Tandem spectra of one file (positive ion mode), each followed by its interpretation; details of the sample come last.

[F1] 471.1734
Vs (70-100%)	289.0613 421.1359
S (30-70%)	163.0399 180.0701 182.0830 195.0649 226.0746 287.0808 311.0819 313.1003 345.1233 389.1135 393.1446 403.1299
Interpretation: Reads as metal adduct ion. Confidence 0.59. Retention 357 s.

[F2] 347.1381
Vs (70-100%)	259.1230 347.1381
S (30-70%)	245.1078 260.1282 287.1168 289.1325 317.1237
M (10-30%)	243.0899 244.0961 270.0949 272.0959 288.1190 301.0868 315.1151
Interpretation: Tentative composition C21H19N2O3+. This scan alone may not settle the call. Confidence 0.73. Retention 399 s.

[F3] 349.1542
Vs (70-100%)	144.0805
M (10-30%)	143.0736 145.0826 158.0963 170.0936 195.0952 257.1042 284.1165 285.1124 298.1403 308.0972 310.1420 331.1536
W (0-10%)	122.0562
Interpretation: Tentative composition C21H21N2O3+. Confidence 0.83. Retention 449 s.

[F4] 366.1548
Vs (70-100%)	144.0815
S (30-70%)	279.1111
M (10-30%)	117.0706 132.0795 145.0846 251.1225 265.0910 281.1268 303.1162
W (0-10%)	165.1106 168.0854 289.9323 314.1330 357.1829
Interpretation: Tentative composition C18H24NO7+. Confidence 0.71. Retention 506 s.

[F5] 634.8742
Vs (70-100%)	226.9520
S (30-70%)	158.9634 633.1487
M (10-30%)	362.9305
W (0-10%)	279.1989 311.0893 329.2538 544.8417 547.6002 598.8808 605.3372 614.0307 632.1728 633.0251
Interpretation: Reads as inorganic or metal-containing ion. This scan alone may not settle the call. Confidence 0.75. Retention 787 s.

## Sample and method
Organism or sample type: Psychotria acuminata
Instrument: impact
Preparation in this study: Plant extracts analysed at 10x, 20x or 100x dilution by LC-MS/MS on a Bruker impact QTOF.
Sample metadata: dose: 100x dilution; material: plant extract
Project: Psychotria Plant Extracts
